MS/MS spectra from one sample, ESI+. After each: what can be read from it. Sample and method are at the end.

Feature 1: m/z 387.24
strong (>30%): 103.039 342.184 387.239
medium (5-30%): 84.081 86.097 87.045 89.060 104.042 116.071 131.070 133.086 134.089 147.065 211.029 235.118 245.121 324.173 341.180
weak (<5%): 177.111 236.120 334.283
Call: C16H36NO9+; most likely C16H32O9 as [M+NH4]+. No structure assigned. What was isolated is the M+1 isotope of that ion. Estimated probability 0.74. Elutes at 163 s.

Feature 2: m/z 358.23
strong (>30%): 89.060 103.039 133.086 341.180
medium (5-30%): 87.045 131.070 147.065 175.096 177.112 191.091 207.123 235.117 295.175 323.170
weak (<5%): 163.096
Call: Small ions: 103.039 C4H7O3+, 89.060 C4H9O2+, 87.045 C4H7O2+. Elutes at 165 s.

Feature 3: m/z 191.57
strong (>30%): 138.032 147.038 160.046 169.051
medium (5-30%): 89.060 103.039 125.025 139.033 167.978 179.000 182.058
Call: Unknown. Elutes at 166 s.

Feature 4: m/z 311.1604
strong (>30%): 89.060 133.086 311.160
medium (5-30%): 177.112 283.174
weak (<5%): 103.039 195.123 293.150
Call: Small ions: 103.039 C4H7O3+, 89.060 C4H9O2+. Elutes at 174 s.

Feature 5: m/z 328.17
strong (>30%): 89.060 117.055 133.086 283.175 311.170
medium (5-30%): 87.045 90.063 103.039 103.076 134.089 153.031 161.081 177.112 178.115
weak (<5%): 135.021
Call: Small ions: 117.055 C5H9O3+, 103.076 C5H11O2+, 103.039 C4H7O3+, 89.060 C4H9O2+, 87.045 C4H7O2+. Elutes at 179 s.

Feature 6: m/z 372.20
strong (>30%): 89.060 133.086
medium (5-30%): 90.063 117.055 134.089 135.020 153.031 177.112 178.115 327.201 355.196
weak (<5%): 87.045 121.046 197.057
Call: Small ions: 117.055 C5H9O3+, 89.060 C4H9O2+. Elutes at 189 s.

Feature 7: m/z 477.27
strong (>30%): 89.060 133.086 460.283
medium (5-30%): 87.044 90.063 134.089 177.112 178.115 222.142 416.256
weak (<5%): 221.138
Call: Small ions: 89.060 C4H9O2+, 87.044 C4H7O2+. Elutes at 190 s.

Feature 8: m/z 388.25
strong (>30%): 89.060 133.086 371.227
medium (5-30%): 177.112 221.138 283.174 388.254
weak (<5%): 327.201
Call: Small ions: 89.060 C4H9O2+. Elutes at 193 s.

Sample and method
Species: Homo sapiens
Instrument: Q Exactive
Method: Q Exactive
Material: feces
Study: AMG SeedGrant
Accession: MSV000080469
